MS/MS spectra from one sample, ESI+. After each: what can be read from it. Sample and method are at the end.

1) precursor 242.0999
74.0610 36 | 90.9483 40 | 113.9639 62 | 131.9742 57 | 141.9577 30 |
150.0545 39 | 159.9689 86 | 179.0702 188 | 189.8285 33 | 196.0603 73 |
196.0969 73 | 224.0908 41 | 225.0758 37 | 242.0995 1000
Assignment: Ion formula C9H17NNaO5+; adduct and structure open. A better scan would help confirm this. RT 0.5 min.

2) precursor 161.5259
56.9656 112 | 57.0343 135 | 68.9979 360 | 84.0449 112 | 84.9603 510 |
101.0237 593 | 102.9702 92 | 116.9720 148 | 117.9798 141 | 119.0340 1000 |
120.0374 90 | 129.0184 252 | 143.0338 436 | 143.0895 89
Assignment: Unknown. RT 0.5 min.

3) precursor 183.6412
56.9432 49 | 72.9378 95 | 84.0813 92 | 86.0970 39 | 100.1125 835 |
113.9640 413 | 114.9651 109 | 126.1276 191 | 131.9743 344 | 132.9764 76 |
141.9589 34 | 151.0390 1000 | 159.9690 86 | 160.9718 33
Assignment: Not annotated. RT 0.5 min.

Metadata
Source: Solanum tuberosum
Instrument: Orbitrap
Extract: methanol with 1% acetic acid
Material: tuber skin (periderm)
